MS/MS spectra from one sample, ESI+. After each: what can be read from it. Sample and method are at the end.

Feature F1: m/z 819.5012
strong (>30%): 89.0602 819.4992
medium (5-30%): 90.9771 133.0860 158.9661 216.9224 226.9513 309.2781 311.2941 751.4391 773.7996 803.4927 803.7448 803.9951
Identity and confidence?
Neutral losses: C5H8 to 751.4391. Low-mass fragments fit 89.0602 C4H9O2+. RT = 7.8 min

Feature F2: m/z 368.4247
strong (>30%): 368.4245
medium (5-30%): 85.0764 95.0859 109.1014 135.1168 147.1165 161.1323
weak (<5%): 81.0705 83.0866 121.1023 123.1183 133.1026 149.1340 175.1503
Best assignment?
Low-mass fragments fit 161.1323 C12H17+, 147.1165 C11H15+, 135.1168 C10H15+, 109.1014 C8H13+, 95.0859 C7H11+, 85.0764 C4H9N2+, 81.0705 C6H9+. RT = 7.5 min

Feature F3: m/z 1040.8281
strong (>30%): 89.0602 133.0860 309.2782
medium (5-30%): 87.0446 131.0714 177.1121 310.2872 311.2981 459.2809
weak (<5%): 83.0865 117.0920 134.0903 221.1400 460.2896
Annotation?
Low-mass fragments fit 89.0602 C4H9O2+, 87.0446 C4H7O2+. RT = 7.2 min

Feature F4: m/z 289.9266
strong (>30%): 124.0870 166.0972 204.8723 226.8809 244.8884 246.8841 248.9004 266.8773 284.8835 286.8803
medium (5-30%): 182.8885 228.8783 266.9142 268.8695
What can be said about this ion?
Reads as inorganic or metal-containing ion. Estimated probability 0.80. RT = 7.9 min

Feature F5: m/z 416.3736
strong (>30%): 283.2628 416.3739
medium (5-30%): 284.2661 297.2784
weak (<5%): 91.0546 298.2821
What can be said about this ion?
Tentative composition C24H50NO4+. Estimated probability 0.71. RT = 7.4 min.
Peak assignments: 283.2628 = C18H35O2+ (loss of C6H15NO2); 297.2784 = C19H37O2+ (loss of C5H13NO2); 416.3739 = precursor

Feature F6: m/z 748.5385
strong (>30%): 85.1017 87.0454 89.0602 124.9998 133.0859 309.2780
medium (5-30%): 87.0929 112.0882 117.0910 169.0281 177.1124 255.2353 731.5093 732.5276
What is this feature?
Low-mass fragments fit 117.0910 C6H13O2+, 89.0602 C4H9O2+, 85.1017 C6H13+. RT = 7.2 min

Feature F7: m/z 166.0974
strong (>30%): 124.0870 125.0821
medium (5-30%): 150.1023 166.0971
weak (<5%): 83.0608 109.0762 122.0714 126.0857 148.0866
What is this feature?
Tentative composition C8H12N3O+. This spectrum alone may not be enough to confirm it. RT = 7.4 min

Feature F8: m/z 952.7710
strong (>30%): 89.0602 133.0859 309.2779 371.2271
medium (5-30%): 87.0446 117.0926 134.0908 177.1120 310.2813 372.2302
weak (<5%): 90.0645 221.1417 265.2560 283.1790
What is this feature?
Low-mass fragments fit 89.0602 C4H9O2+, 87.0446 C4H7O2+. RT = 7.2 min

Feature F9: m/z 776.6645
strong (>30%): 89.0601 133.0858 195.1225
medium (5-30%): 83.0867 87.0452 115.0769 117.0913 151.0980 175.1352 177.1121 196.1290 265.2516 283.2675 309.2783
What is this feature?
Low-mass fragments fit 151.0980 C7H11N4+, 117.0913 C6H13O2+, 89.0601 C4H9O2+. RT = 7.3 min

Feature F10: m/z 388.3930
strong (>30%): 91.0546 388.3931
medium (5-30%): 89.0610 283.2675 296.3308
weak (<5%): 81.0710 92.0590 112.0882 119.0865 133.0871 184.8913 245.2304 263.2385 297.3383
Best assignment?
Likely N-Benzyldimethylstearyl ammonium, CCCCCCCCCCCCCCCCCC[N+](C)(C)Cc1ccccc1 or a close isomer (C27H50N, [M]+). This scan alone may not settle the call. Estimated probability 0.89. RT = 7.5 min.
Structure candidates for C27H50N [M]+, most likely first: N-Benzyldimethylstearyl ammonium, CCCCCCCCCCCCCCCCCC[N+](C)(C)Cc1ccccc1: 0.89; not listed: 0.11
Peak assignments: 91.0546 = C7H7+; 296.3308 = C20H42N+ (loss of C7H8); 388.3931 = precursor

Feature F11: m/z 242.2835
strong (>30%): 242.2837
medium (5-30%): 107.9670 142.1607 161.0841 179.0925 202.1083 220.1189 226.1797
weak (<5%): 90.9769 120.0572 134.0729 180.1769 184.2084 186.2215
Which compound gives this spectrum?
Tentative composition C16H36N+. RT = 7.4 min

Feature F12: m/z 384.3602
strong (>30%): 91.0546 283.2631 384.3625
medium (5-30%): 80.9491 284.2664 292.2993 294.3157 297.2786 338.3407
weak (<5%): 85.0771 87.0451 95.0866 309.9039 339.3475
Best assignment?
C27H46N+; most likely C27H46N as [M]+. No structure assigned. Estimated probability 0.75. RT = 7.5 min.
Structure candidates for C27H46N [M]+, most likely first: CCCCCC=CCC=CCCCCCCCC[N+](C)(C)Cc1ccccc1 (in silico): 0.14; not listed: 0.86
Peak assignments: 91.0546 = C7H7+; 95.0866 = C7H11+; 292.2993 = C20H38N+ (loss of C7H8); 294.3157 = C20H40N+ (loss of C7H6); 384.3625 = precursor

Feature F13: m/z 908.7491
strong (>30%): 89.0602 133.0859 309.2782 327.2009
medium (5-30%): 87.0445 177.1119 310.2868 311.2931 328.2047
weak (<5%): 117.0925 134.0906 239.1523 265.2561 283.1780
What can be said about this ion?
Low-mass fragments fit 89.0602 C4H9O2+, 87.0445 C4H7O2+. RT = 7.2 min

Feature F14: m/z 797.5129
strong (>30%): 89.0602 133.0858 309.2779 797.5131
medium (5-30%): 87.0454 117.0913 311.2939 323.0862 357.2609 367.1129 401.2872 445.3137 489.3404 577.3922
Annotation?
Low-mass fragments fit 117.0913 C6H13O2+, 89.0602 C4H9O2+. RT = 7.7 min

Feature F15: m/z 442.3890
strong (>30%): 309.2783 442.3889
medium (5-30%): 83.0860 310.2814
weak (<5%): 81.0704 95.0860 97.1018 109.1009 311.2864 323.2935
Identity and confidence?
Formula candidates: C26H52NO4+ (75% of fragment height). Assuming C26H52NO4+: fragment formulas: 309.2783 C20H37O2+, 97.1018 C7H13+, 95.0860 C7H11+, 83.0860 C6H11+. RT = 7.6 min

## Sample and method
Source given for the study: environmental samples
MS platform: Q Exactive
Setting: roommates apartment
Extract: 50% ethanol swab
Material: surface swab
Project: MS Human Habitat Group 4
